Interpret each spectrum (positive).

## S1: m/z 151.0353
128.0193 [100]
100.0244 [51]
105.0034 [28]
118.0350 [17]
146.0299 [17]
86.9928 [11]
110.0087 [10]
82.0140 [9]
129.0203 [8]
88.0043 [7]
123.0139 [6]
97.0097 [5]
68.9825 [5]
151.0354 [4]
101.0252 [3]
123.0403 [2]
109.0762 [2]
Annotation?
Reads as magnesium adduct ion (MgC5H7N2O2+). RT = 7.2 min

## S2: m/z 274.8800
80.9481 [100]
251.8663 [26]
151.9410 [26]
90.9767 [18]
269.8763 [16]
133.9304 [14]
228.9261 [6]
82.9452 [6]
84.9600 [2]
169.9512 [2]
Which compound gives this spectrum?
Likely inorganic or metal-containing ion. RT = 7.3 min

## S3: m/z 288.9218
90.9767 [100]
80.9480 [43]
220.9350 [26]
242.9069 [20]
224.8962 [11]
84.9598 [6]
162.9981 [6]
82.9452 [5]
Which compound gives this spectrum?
Likely inorganic or metal-containing ion. RT = 7.3 min

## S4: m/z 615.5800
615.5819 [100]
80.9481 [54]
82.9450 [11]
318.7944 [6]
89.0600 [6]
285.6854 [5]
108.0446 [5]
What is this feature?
Composition C38H76N2NaO2+; not identified further. Another ion of the same compound would help confirm this. RT = 7.3 min

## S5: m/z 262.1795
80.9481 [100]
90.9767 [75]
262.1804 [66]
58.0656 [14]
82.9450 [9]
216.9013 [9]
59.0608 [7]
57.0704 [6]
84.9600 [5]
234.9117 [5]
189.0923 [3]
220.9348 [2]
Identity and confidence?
Best ion formula, uncertain: C16H24NO2+. This scan alone may not settle the call. Much of the strong signal is not assigned to this ion. RT = 7.3 min

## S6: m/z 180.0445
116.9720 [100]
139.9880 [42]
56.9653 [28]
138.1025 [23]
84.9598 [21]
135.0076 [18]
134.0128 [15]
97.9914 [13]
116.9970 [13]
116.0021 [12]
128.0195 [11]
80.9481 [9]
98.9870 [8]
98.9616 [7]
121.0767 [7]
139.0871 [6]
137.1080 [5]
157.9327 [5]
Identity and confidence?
Unassigned. RT = 7.3 min

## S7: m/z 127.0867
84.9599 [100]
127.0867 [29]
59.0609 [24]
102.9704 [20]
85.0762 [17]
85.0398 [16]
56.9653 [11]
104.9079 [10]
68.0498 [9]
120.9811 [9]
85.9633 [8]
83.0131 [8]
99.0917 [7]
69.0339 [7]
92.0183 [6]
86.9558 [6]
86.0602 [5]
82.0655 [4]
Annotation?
Composition C6H11N2O+; not identified further. This scan alone may not settle the call. RT = 7.3 min

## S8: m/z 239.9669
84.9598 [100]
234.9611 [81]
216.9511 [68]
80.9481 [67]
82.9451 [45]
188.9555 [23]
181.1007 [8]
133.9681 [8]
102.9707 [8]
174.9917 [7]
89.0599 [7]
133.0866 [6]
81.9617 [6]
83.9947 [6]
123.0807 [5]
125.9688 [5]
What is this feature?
Likely inorganic or metal-containing ion. RT = 7.3 min

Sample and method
Source given for the study: environmental samples
Mass spectrometer: Q Exactive
Preparation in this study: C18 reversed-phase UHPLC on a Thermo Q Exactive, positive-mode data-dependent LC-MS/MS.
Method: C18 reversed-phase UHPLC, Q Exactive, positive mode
Dataset: EMP 500 Metabolomics
